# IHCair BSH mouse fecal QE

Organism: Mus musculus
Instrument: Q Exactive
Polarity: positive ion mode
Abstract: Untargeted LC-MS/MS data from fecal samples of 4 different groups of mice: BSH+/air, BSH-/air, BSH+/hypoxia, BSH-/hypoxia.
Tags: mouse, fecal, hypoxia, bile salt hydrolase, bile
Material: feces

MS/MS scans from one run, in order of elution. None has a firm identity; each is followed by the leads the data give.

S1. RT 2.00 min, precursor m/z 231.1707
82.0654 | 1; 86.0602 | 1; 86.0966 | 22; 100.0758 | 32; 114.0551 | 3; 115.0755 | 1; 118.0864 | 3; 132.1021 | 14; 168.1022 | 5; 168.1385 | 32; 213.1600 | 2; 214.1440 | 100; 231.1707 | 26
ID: [M+H]+ of C11H22N2O3; a weak lead is 2-(5-aminopentanoylamino)-4-methylpentanoic acid, CC(C)CC(NC(=O)CCCCN)C(=O)O or something close to it.
Chance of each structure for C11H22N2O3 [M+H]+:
2-(5-aminopentanoylamino)-4-methylpentanoic acid, CC(C)CC(NC(=O)CCCCN)C(=O)O (0.64)
none of these (0.36)
Peak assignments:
231.1707 = C11H23N2O3+ (precursor)
214.1440 = C11H20NO3+ (loss of NH3)
168.1385 = C10H18NO+ (loss of CH5NO2)
168.1022 = C9H14NO2+ (loss of C2H9NO)
132.1021 = C6H14NO2+ (loss of C5H9NO)
100.0758 = C5H10NO+ (loss of C6H13NO2)
86.0966 = C5H12N+ (loss of C6H11NO3)

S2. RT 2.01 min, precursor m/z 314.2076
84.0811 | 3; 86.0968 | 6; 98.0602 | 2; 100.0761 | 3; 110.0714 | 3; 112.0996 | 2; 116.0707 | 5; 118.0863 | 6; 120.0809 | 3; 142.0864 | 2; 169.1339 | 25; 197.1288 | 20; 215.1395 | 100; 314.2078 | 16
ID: [M+H]+ of C15H27N3O4; a weak lead is Val-Pro-Val, CC(C)C(N)C(=O)N1CCCC1C(=O)NC(C(=O)O)C(C)C or something close to it.
Chance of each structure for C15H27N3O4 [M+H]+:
Val-Pro-Val, CC(C)C(N)C(=O)N1CCCC1C(=O)NC(C(=O)O)C(C)C (0.70)
none of these (0.30)
Peak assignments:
314.2078 = C15H28N3O4+ (precursor)
215.1395 = C10H19N2O3+ (loss of C5H9NO)
197.1288 = C10H17N2O2+ (loss of C5H11NO2)
169.1339 = C9H17N2O+ (loss of C6H11NO3)
118.0863 = C5H12NO2+ (loss of C10H16N2O2)
116.0707 = C5H10NO2+ (loss of C10H18N2O2)
86.0968 = C5H12N+

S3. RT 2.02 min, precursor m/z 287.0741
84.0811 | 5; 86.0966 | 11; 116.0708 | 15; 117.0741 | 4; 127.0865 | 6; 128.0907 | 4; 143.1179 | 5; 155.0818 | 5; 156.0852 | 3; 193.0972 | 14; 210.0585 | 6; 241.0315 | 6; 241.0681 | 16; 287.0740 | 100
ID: Losses from the precursor: CH2O2 to 241.0681, C2H6O to 241.0315. Low-mass fragments fit 155.0818 C7H11N2O2+, 116.0708 C5H10NO2+, 86.0966 C5H12N+, 84.0811 C5H10N+. Often a marker: 86.0966 (leucine or isoleucine immonium), 84.0811 (lysine or pipecolate immonium); isomers are possible. No formula scored well. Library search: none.

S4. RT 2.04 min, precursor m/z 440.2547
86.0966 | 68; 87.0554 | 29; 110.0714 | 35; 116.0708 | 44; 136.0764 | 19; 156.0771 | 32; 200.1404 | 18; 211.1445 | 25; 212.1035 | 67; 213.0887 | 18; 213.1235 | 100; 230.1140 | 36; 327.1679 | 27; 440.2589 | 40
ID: Low-mass fragments fit 156.0771 C6H10N3O2+, 136.0764 C8H10NO+, 116.0708 C5H10NO2+, 110.0714 C5H8N3+, 87.0554 C3H7N2O+, 86.0966 C5H12N+. Often a marker: 136.0764 (tyrosine immonium), 110.0714 (histidine immonium), 86.0966 (leucine or isoleucine immonium); isomers are possible. No formula scored well. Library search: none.

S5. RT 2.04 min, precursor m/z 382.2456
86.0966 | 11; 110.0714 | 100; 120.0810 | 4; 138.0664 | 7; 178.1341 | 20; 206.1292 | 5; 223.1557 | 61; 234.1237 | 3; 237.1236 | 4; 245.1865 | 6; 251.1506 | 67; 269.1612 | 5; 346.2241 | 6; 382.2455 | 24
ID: [M+H]+ of C18H31N5O4; a weak lead is CCC(C)C(N)C(=O)NC(Cc1cnc[nH]1)C(=O)NC(CC(C)C)C(=O)O or something close to it. Class: Polypeptides.
Chance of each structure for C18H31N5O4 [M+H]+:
CC(C)CC(N)C(=O)NC(Cc1cnc[nH]1)C(=O)NC(CC(C)C)C(=O)O (0.15)
CCC(C)C(NC(=O)C(Cc1cnc[nH]1)NC(=O)C(N)CC(C)C)C(=O)O (0.09)
CCC(C)C(N)C(=O)NC(Cc1cnc[nH]1)C(=O)NC(CC(C)C)C(=O)O (0.05)
CCC(C)C(N)C(=O)NC(Cc1cnc[nH]1)C(=O)NC(C(=O)O)C(C)CC (0.04)
none of these (0.67)
Peak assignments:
382.2455 = C18H32N5O4+ (precursor)
346.2241 = C18H28N5O2+ (loss of 2 H2O)
269.1612 = C12H21N4O3+ (loss of C6H11NO)
251.1506 = C12H19N4O2+ (loss of C6H13NO2)
245.1865 = C12H25N2O3+ (loss of C6H7N3O)
237.1236 = C12H17N2O3+ (loss of C6H15N3O)
223.1557 = C11H19N4O+ (loss of C7H13NO3)
206.1292 = C11H16N3O+ (loss of C7H16N2O3)
178.1341 = C10H16N3+
138.0664 = C6H8N3O+
110.0714 = C5H8N3+
86.0966 = C5H12N+

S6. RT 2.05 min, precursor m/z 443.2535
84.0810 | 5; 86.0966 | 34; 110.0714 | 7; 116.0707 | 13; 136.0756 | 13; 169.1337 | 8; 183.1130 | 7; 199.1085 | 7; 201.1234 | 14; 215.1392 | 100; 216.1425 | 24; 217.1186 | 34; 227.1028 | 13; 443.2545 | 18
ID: Low-mass fragments fit 169.1337 C9H17N2O+, 116.0707 C5H10NO2+, 110.0714 C5H8N3+, 86.0966 C5H12N+, 84.0810 C5H10N+. Often a marker: 86.0966 (leucine or isoleucine immonium); isomers are possible. Formula candidates: C25H35N2O5+, score 0.11. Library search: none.

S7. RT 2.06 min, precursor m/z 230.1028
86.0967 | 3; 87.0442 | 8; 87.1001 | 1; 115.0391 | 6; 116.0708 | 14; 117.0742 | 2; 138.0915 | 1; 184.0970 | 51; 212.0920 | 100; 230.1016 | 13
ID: Likely 1-(4-carboxybutanoyl)pyrrolidine-2-carboxylic acid, O=C(O)CCCC(=O)N1CCCC1C(=O)O (C10H15NO5, [M+H]+).
Chance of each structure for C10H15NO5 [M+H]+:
1-(4-carboxybutanoyl)pyrrolidine-2-carboxylic acid, O=C(O)CCCC(=O)N1CCCC1C(=O)O (0.72)
1-[(3R)-3-carboxybutanoyl]pyrrolidine-2-carboxylic acid, CC(CC(=O)N1CCCC1C(=O)O)C(=O)O (0.03)
none of these (0.25)
Peak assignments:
230.1016 = C10H16NO5+ (precursor)
212.0920 = C10H14NO4+ (loss of H2O)
184.0970 = C9H14NO3+ (loss of CH2O2)
116.0708 = C5H10NO2+ (piece *N1CCCC1C(=O)O)
115.0391 = C5H7O3+ (piece *C(=O)CCCC(=O)O)
87.0442 = C4H7O2+ (piece *CCCC(=O)O)

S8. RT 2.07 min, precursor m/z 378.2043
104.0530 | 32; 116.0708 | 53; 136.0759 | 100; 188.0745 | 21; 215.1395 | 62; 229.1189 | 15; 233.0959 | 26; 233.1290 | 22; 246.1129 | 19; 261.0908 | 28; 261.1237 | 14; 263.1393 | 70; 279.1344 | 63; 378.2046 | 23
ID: Likely formula C19H27N3O5 ([M+H]+, ion C19H28N3O5+). A better scan would help confirm this.
Chance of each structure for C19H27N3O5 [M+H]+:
Val-Tyr-Pro, CC(C)C(N)C(=O)NC(Cc1ccc(O)cc1)C(=O)N1CCCC1C(=O)O (0.09)
NCCCCC(=O)NC(Cc1ccc(O)cc1)C(=O)N1CCCC1C(=O)O (in silico) (0.08)
Tyr-Val-Pro, CC(C)C(NC(=O)C(N)Cc1ccc(O)cc1)C(=O)N1CCCC1C(=O)O (0.05)
none of these (0.78)
Peak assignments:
378.2046 = C19H28N3O5+ (precursor)
279.1344 = C14H19N2O4+ (loss of C5H9NO)
263.1393 = C14H19N2O3+ (loss of C5H9NO2)
261.1237 = C14H17N2O3+ (loss of C5H11NO2)
246.1129 = C14H16NO3+ (loss of C5H12N2O2)
233.1290 = C13H17N2O2+ (loss of C6H11NO3)
233.0959 = C17H13O+ (loss of C2H15N3O4)
229.1189 = C10H17N2O4+ (loss of C9H11NO)
215.1395 = C10H19N2O3+ (loss of C9H9NO2)
136.0759 = C8H10NO+
116.0708 = C5H10NO2+

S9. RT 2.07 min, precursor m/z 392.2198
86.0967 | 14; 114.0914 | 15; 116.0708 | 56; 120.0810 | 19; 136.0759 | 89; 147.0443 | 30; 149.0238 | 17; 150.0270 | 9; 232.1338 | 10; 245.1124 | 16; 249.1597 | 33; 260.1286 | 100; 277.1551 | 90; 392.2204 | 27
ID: [M+H]+ of C20H29N3O5; a weak lead is Leu-Tyr-Pro, CC(C)CC(N)C(=O)NC(Cc1ccc(O)cc1)C(=O)N1CCCC1C(=O)O or something close to it.
Chance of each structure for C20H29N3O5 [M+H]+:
Leu-Tyr-Pro, CC(C)CC(N)C(=O)NC(Cc1ccc(O)cc1)C(=O)N1CCCC1C(=O)O (0.08)
Ile-Tyr-Pro, CCC(C)C(N)C(=O)NC(Cc1ccc(O)cc1)C(=O)N1CCCC1C(=O)O (0.05)
Tyr-Ile-Pro, CCC(C)C(NC(=O)C(N)Cc1ccc(O)cc1)C(=O)N1CCCC1C(=O)O (0.04)
Tyr-Leu-Pro, CC(C)CC(NC(=O)C(N)Cc1ccc(O)cc1)C(=O)N1CCCC1C(=O)O (0.04)
NCCCCCC(=O)NC(Cc1ccc(O)cc1)C(=O)N1CCCC1C(=O)O (in silico) (0.03)
none of these (0.76)
Peak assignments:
392.2204 = C20H30N3O5+ (precursor)
277.1551 = C15H21N2O3+ (loss of C5H9NO2)
260.1286 = C15H18NO3+ (loss of C5H12N2O2)
249.1597 = C14H21N2O2+ (loss of C6H9NO3)
232.1338 = C14H18NO2+ (loss of C6H12N2O3)
149.0238 = C8H5O3+
147.0443 = C9H7O2+
136.0759 = C8H10NO+
120.0810 = C8H10N+
116.0708 = C5H10NO2+
114.0914 = C6H12NO+
86.0967 = C5H12N+

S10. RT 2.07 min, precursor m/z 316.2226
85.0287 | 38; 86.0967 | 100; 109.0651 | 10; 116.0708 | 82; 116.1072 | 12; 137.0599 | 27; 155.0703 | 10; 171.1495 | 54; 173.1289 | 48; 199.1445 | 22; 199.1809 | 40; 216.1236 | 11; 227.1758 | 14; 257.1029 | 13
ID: Likely formula C15H29N3O4 ([M+H]+, ion C15H30N3O4+). A better scan would help confirm this.
Chance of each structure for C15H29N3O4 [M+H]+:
Leu-Ala-Leu, CC(C)CC(N)C(=O)NC(C)C(=O)NC(CC(C)C)C(=O)O (0.10)
none of these (0.90)
Peak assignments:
227.1758 = C12H23N2O2+ (loss of C3H7NO2)
216.1236 = C10H18NO4+ (loss of C5H12N2)
199.1809 = C11H23N2O+ (loss of C4H7NO3)
199.1445 = C10H19N2O2+ (loss of C5H11NO2)
173.1289 = C8H17N2O2+ (loss of C7H13NO2)
171.1495 = C9H19N2O+ (loss of C6H11NO3)
155.0703 = C8H11O3+ (loss of C7H19N3O)
137.0599 = C8H9O2+ (loss of C7H21N3O2)
116.1072 = C6H14NO+
116.0708 = C5H10NO2+
109.0651 = C7H9O+
86.0967 = C5H12N+
85.0287 = C4H5O2+

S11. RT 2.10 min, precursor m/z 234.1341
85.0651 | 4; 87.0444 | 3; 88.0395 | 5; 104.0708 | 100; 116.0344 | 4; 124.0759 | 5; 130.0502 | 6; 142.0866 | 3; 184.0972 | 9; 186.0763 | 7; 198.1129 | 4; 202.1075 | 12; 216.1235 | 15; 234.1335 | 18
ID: Tentatively Methyl pantothenate, COC(=O)CCNC(=O)C(O)C(C)(C)CO (C10H19NO5, [M+H]+).
Chance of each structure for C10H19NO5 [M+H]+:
Methyl pantothenate, COC(=O)CCNC(=O)C(O)C(C)(C)CO (0.64)
none of these (0.36)
Peak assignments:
234.1335 = C10H20NO5+ (precursor)
216.1235 = C10H18NO4+ (loss of H2O)
202.1075 = C9H16NO4+ (loss of CH4O)
198.1129 = C10H16NO3+ (loss of 2 H2O)
186.0763 = C8H12NO4+ (loss of C2H8O)
184.0972 = C9H14NO3+ (loss of CH6O2)
130.0502 = C5H8NO3+ (loss of C5H12O2)
124.0759 = C7H10NO+ (loss of C3H10O4)
104.0708 = C4H10NO2+ (loss of C6H10O3)
88.0395 = C3H6NO2+ (loss of C7H14O3)
85.0651 = C5H9O+ (loss of C5H11NO4)

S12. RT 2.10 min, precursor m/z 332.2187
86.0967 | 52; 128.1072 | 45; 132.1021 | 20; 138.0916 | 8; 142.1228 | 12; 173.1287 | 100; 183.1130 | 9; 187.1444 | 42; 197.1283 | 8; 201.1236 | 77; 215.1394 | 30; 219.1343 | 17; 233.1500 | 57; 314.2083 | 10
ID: Likely formula C15H29N3O5 ([M+H]+, ion C15H30N3O5+).
Chance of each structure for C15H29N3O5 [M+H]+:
Val-Thr-Ile, CCC(C)C(NC(=O)C(NC(=O)C(N)C(C)C)C(C)O)C(=O)O (0.08)
Val-Thr-Leu, CC(C)CC(NC(=O)C(NC(=O)C(N)C(C)C)C(C)O)C(=O)O (0.06)
none of these (0.86)
Peak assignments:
314.2083 = C15H28N3O4+ (loss of H2O)
233.1500 = C10H21N2O4+ (loss of C5H9NO)
219.1343 = C9H19N2O4+ (loss of C6H11NO)
215.1394 = C10H19N2O3+ (loss of C5H11NO2)
201.1236 = C9H17N2O3+ (loss of C6H13NO2)
197.1283 = C10H17N2O2+ (loss of C5H13NO3)
187.1444 = C9H19N2O2+ (loss of C6H11NO3)
183.1130 = C9H15N2O2+ (loss of C6H15NO3)
173.1287 = C8H17N2O2+ (loss of C7H13NO3)
142.1228 = C8H16NO+ (loss of C7H14N2O4)
138.0916 = C8H12NO+ (loss of C7H18N2O4)
132.1021 = C6H14NO2+
128.1072 = C7H14NO+
86.0967 = C5H12N+

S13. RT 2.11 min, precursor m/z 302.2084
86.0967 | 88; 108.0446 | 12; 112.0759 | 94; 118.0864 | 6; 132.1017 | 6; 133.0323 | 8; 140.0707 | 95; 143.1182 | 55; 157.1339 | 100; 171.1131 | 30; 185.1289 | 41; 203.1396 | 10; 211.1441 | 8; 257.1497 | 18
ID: Likely formula C14H27N3O4 ([M+H]+, ion C14H28N3O4+). A better scan would help confirm this.
Chance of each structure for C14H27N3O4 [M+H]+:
Ala-Val-Leu, CC(C)CC(NC(=O)C(NC(=O)C(C)N)C(C)C)C(=O)O (0.06)
Ala-Val-Ile, CCC(C)C(NC(=O)C(NC(=O)C(C)N)C(C)C)C(=O)O (0.04)
none of these (0.90)
Peak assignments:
257.1497 = C12H21N2O4+ (loss of C2H7N)
211.1441 = C11H19N2O2+ (loss of C3H9NO2)
203.1396 = C9H19N2O3+ (loss of C5H9NO)
185.1289 = C9H17N2O2+ (loss of C5H11NO2)
171.1131 = C8H15N2O2+ (loss of C6H13NO2)
157.1339 = C8H17N2O+ (loss of C6H11NO3)
143.1182 = C7H15N2O+ (loss of C7H13NO3)
140.0707 = C7H10NO2+ (loss of C7H18N2O2)
132.1017 = C6H14NO2+ (loss of C8H14N2O2)
118.0864 = C5H12NO2+ (loss of C9H16N2O2)
112.0759 = C6H10NO+ (loss of C8H18N2O3)
108.0446 = C6H6NO+ (loss of C8H22N2O3)
86.0967 = C5H12N+

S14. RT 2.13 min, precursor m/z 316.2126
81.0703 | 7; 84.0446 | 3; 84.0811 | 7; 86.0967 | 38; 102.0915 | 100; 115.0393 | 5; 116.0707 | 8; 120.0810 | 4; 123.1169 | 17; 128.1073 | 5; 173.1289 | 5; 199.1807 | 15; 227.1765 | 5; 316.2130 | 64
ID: Likely formula C16H29NO5 ([M+H]+, ion C16H30NO5+). A better scan would help confirm this.
Chance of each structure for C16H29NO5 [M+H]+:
COC(=O)CCC(=O)OCCN1C(C)(C)CC(O)CC1(C)C (0.09)
CC1(C)CC(OC(=O)CCCC(=O)O)CC(C)(C)N1CCO (in silico) (0.03)
none of these (0.88)
Peak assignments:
316.2130 = C16H30NO5+ (precursor)
128.1073 = C7H14NO+ (loss of C9H16O4)
123.1169 = C9H15+ (loss of C7H15NO5)
116.0707 = C5H10NO2+
115.0393 = C5H7O3+
102.0915 = C5H12NO+
86.0967 = C5H12N+
84.0811 = C5H10N+
81.0703 = C6H9+

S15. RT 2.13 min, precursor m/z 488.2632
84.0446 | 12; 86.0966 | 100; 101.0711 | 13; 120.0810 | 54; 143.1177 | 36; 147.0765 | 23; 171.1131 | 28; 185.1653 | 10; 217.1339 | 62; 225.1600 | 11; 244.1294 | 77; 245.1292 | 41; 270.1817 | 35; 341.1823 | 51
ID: Low-mass fragments fit 171.1131 C8H15N2O2+, 147.0765 C5H11N2O3+, 120.0810 C8H10N+, 101.0711 C4H9N2O+, 86.0966 C5H12N+, 84.0446 C4H6NO+. Often a marker: 120.0810 (phenylalanine immonium), 86.0966 (leucine or isoleucine immonium); isomers are possible. No formula scored well. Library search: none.

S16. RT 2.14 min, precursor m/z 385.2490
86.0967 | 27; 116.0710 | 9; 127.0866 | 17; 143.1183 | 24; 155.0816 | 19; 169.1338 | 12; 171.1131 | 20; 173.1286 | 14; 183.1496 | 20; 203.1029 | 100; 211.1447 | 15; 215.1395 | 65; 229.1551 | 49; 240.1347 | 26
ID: Low-mass fragments fit 173.1286 C8H17N2O2+, 171.1131 C8H15N2O2+, 169.1338 C9H17N2O+, 155.0816 C7H11N2O2+, 143.1183 C7H15N2O+, 127.0866 C6H11N2O+, 116.0710 C5H10NO2+, 86.0967 C5H12N+. Often a marker: 86.0967 (leucine or isoleucine immonium); isomers are possible. No formula scored well. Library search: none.

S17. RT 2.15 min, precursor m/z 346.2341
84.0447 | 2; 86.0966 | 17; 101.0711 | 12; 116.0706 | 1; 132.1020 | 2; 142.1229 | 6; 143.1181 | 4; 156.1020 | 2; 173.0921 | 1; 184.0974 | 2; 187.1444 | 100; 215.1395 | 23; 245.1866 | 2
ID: [M+H]+ of C16H31N3O5; a weak lead is Thr-Ile-Leu, CCC(C)C(NC(=O)C(N)C(C)O)C(=O)NC(CC(C)C)C(=O)O or something close to it.
Chance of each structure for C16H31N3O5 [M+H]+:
Thr-Ile-Leu, CCC(C)C(NC(=O)C(N)C(C)O)C(=O)NC(CC(C)C)C(=O)O (0.09)
Thr-Ile-Ile, CCC(C)C(NC(=O)C(NC(=O)C(N)C(C)O)C(C)CC)C(=O)O (0.05)
Thr-Leu-Leu, CC(C)CC(NC(=O)C(CC(C)C)NC(=O)C(N)C(C)O)C(=O)O (0.05)
Thr-Leu-Ile, CCC(C)C(NC(=O)C(CC(C)C)NC(=O)C(N)C(C)O)C(=O)O (0.04)
none of these (0.77)
Peak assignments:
215.1395 = C10H19N2O3+ (loss of C6H13NO2)
187.1444 = C9H19N2O2+ (loss of C7H13NO3)
142.1229 = C8H16NO+
101.0711 = C4H9N2O+
86.0966 = C5H12N+

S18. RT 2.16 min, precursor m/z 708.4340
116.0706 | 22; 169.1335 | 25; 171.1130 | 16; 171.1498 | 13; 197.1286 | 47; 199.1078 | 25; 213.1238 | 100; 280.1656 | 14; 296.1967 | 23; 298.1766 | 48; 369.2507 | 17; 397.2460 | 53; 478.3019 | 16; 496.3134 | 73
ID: Low-mass fragments fit 171.1498 C9H19N2O+, 171.1130 C8H15N2O2+, 116.0706 C5H10NO2+. No formula scored well. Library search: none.

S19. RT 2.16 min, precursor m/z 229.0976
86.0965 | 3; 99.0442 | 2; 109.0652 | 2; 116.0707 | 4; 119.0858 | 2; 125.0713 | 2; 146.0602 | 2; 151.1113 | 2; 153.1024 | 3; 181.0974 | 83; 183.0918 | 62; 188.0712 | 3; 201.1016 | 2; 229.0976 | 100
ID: The ion is C13H13N2O2+.

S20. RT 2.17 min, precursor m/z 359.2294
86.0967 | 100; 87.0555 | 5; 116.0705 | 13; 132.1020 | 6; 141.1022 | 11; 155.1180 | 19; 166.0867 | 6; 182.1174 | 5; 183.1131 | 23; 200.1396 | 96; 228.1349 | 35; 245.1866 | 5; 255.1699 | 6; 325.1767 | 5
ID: [M+H]+ of C16H30N4O5; a weak lead is Asn-Leu-Ile, CCC(C)C(NC(=O)C(CC(C)C)NC(=O)C(N)CC(N)=O)C(=O)O or something close to it. Class: Polypeptides.
Peak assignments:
255.1699 = C13H23N2O3+ (loss of C3H8N2O2)
245.1866 = C12H25N2O3+ (loss of C4H6N2O2)
228.1349 = C10H18N3O3+ (loss of C6H13NO2)
200.1396 = C9H18N3O2+ (loss of C7H13NO3)
183.1131 = C9H15N2O2+ (loss of C7H16N2O3)
182.1174 = C10H16NO2+ (loss of C6H15N3O3)
166.0867 = C9H12NO2+ (loss of C7H19N3O3)
155.1180 = C8H15N2O+
141.1022 = C7H13N2O+
132.1020 = C6H14NO2+
116.0705 = C5H10NO2+
87.0555 = C3H7N2O+
86.0967 = C5H12N+

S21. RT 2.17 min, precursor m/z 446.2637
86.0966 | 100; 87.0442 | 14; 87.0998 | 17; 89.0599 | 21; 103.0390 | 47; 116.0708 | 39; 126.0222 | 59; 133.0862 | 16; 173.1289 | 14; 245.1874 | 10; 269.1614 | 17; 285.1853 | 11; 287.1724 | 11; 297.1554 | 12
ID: Tentative composition C19H36N5O7+. A better scan would help confirm this.
Peak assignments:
297.1554 = C13H21N4O4+ (loss of C6H15NO3)
287.1724 = C12H23N4O4+ (loss of C7H13NO3)
269.1614 = C12H21N4O3+ (loss of C7H15NO4)
173.1289 = C8H17N2O2+
133.0862 = C6H13O3+
116.0708 = C5H10NO2+
103.0390 = C4H7O3+
89.0599 = C4H9O2+
87.0442 = C4H7O2+
86.0966 = C5H12N+

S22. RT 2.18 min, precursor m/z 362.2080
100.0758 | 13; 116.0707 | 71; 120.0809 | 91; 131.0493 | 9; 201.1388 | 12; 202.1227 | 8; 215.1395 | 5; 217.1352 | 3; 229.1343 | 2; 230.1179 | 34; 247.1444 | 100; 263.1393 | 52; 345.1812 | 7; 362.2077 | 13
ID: [M+H]+ of C19H27N3O4; a weak lead is Val-Phe-Pro, CC(C)C(N)C(=O)NC(Cc1ccccc1)C(=O)N1CCCC1C(=O)O or something close to it. Class: Carboxylic acids and derivatives.
Peak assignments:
362.2077 = C19H28N3O4+ (precursor)
345.1812 = C19H25N2O4+ (loss of NH3)
263.1393 = C14H19N2O3+ (loss of C5H9NO)
247.1444 = C14H19N2O2+ (loss of C5H9NO2)
230.1179 = C14H16NO2+ (loss of C5H12N2O2)
215.1395 = C10H19N2O3+ (loss of C9H9NO)
202.1227 = C13H16NO+ (loss of C6H12N2O3)
201.1388 = C13H17N2+ (loss of C6H11NO4)
131.0493 = C9H7O+
120.0809 = C8H10N+
116.0707 = C5H10NO2+
100.0758 = C5H10NO+

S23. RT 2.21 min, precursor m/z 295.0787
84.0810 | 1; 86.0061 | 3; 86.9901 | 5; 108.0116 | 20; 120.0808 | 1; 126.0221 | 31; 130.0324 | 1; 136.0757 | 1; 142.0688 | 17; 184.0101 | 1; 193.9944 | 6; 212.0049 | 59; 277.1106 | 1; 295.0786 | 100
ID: Tentatively CCC(C)C1=NC(C(=O)NCCS(=O)(=O)O)CS1 (C10H18N2O4S2, [M+H]+).
Chance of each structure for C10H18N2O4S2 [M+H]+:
CCC(C)C1=NC(C(=O)NCCS(=O)(=O)O)CS1 (0.50)
none of these (0.50)
Peak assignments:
295.0786 = C10H19N2O4S2+ (precursor)
212.0049 = C5H10NO4S2+ (loss of C5H9N)
193.9944 = C5H8NO3S2+ (loss of C5H11NO)
142.0688 = C7H12NS+ (loss of C3H7NO4S)
126.0221 = C2H8NO3S+ (loss of C8H11NOS)
108.0116 = C2H6NO2S+ (loss of C8H13NO2S)
86.9901 = C3H3OS+
86.0061 = C3H4NS+

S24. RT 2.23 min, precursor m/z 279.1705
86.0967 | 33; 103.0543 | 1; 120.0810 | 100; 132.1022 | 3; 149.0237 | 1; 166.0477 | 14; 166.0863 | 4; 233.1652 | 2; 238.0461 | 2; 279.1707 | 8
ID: [M+H]+ of C15H22N2O3; a weak lead is H-Phe-Leu-OH, CC(C)CC(NC(=O)C(N)Cc1ccccc1)C(=O)O or something close to it.
Peak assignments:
279.1707 = C15H23N2O3+ (precursor)
120.0810 = C8H10N+ (loss of C7H13NO3)
86.0967 = C5H12N+ (loss of C10H11NO3)

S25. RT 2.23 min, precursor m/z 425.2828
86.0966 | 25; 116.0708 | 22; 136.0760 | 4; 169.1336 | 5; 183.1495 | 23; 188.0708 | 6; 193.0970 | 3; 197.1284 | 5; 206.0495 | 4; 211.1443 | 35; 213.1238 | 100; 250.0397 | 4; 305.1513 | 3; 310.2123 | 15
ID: Low-mass fragments fit 169.1336 C9H17N2O+, 116.0708 C5H10NO2+, 86.0966 C5H12N+. Often a marker: 86.0966 (leucine or isoleucine immonium); isomers are possible. Formula candidates: C23H41N2O3S+, score 0.08. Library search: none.

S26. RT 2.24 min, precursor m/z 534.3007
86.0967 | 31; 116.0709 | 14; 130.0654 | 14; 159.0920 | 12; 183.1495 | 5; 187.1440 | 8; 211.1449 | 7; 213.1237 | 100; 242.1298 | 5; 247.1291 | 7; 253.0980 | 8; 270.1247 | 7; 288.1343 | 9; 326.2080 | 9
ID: Low-mass fragments fit 159.0920 C10H11N2+, 130.0654 C9H8N+, 116.0709 C5H10NO2+, 86.0967 C5H12N+. Often a marker: 86.0967 (leucine or isoleucine immonium); isomers are possible. Formula candidates: C28H44N3O5S+, score 0.17. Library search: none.

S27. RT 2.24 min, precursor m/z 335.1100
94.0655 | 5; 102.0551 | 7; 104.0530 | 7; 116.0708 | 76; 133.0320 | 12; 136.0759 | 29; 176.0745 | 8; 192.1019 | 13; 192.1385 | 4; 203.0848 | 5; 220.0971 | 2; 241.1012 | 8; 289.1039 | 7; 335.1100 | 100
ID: Formula candidates: C13H23N2O4S2+, score 0.83. The first would be C13H22N2O4S2 as [M+H]+. Assuming C13H23N2O4S2+: fragments: 289.1039 C12H21N2O2S2+, 241.1012 C11H17N2O2S+, 203.0848 C8H15N2O2S+, 192.1385 C12H18NO+, 192.1019 C11H14NO2+, 176.0745 C7H14NO2S+, 136.0759 C8H10NO+, 133.0320 C5H9O2S+, 116.0708 C5H10NO2+, 104.0530 C4H10NS+, 102.0551 C4H8NO2+, 94.0655 C6H8N+. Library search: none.

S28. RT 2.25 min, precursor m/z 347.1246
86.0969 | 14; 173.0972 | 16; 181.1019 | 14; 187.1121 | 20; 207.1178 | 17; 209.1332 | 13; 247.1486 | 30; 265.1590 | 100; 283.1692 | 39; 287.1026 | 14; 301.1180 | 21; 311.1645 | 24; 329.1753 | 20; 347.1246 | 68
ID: Probably not a sample metabolite as such: calcium adduct ion, CaC13H25NO7+.

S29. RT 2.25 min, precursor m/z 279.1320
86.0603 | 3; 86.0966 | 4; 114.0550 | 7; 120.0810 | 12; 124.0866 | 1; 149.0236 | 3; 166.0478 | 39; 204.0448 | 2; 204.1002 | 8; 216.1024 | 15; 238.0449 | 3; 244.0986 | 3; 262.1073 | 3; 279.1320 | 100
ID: Likely formula C12H20N2O4 ([M+Na]+, ion C12H20N2NaO4+). Class: Carboxylic acids and derivatives. Another ion of the same compound would help confirm this.
Peak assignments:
279.1320 = C12H20N2NaO4+ (precursor)
204.1002 = C10H15NNaO2+ (loss of C2H5NO2)
166.0478 = C6H9NNaO3+ (loss of C6H11NO)
149.0236 = C8H5O3+ (loss of C4H15N2NaO)
120.0810 = C8H10N+ (loss of C4H10NNaO4)
114.0550 = C5H8NO2+ (loss of C7H12NNaO2)
86.0966 = C5H12N+ (loss of C7H8NNaO4)
86.0603 = C4H8NO+ (loss of C8H12NNaO3)
